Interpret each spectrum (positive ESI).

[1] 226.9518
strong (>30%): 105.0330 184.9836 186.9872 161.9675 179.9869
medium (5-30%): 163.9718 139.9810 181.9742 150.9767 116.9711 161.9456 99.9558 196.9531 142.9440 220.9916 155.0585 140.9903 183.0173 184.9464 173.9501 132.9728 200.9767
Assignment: Likely inorganic or metal-containing ion. This scan alone may not settle the call. (p = 0.74). Observed at 10.0 min.

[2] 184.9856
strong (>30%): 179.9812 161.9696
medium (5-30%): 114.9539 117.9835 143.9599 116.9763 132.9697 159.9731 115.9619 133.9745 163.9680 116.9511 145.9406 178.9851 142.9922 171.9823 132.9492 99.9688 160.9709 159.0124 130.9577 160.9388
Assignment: Likely inorganic or metal-containing ion. (p = 0.80). Observed at 10.0 min.

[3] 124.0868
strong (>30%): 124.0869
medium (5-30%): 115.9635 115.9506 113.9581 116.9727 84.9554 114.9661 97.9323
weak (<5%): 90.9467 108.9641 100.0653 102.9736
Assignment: Likely inorganic or metal-containing ion. (p = 0.80). Observed at 10.0 min.

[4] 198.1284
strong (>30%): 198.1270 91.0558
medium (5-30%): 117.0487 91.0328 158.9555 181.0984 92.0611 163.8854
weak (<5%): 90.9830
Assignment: Ion formula probably C14H16N+. Observed at 9.9 min.

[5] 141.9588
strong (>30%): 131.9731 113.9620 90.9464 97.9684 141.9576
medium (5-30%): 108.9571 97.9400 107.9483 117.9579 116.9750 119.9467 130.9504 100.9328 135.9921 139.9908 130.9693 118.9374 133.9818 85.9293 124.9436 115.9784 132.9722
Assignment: Likely inorganic or metal-containing ion. (p = 0.80). Observed at 10.0 min.

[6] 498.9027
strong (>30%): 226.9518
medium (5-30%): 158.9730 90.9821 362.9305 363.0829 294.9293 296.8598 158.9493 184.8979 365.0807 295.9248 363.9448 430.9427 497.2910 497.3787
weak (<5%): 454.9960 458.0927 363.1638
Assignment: Likely inorganic or metal-containing ion. This scan alone may not settle the call. (p = 0.58). Observed at 9.9 min.

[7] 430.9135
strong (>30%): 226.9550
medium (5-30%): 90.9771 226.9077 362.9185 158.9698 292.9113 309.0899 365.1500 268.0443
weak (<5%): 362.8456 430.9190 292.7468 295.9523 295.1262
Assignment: Likely inorganic or metal-containing ion. This scan alone may not settle the call. (p = 0.61). Observed at 9.9 min.

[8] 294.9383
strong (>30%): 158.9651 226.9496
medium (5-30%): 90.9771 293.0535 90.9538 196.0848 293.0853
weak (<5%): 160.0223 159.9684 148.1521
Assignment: Probably not a sample metabolite as such: salt cluster ion, C4O4F6Na3+. (p = 0.97). Observed at 9.9 min.

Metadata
Instrument: maXis
This injection: run type: blank; method: reverse phase C18, positive ESI, maXis II
Data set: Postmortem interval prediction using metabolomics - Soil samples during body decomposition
